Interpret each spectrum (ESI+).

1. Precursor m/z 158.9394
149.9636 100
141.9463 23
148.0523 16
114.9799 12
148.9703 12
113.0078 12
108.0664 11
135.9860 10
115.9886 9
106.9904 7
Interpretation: Likely inorganic or metal-containing ion. (p = 0.65). It comes off at 18.5 min.

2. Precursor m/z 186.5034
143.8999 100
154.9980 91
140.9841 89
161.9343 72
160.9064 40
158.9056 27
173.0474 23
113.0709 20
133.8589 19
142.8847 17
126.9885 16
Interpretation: Likely inorganic or metal-containing ion. (p = 0.65). It comes off at 18.9 min.

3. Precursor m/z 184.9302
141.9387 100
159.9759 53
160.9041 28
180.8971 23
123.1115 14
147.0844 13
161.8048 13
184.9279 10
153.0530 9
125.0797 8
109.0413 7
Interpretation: Likely inorganic or metal-containing ion. (p = 0.65). It comes off at 3.3 min.

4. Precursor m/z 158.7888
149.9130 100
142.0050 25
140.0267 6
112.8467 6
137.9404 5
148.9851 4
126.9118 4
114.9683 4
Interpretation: Likely inorganic or metal-containing ion. (p = 0.65). It comes off at 18.4 min.

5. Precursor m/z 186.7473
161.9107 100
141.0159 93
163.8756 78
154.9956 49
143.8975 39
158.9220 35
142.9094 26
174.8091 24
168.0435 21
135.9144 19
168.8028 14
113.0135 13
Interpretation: Likely inorganic or metal-containing ion. (p = 0.65). It comes off at 18.8 min.

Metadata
Organism: Fungi
Mass spectrometer: amaZon X
Preparation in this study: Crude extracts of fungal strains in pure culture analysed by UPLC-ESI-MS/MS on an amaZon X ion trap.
Sample metadata: material: crude extract of pure fungal culture; setting: root endosphere isolate; method: UPLC-ESI-MS/MS, amaZon X
Project: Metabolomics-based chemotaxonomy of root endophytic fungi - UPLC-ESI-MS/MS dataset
Keywords: Endophytes, Fungi
Repository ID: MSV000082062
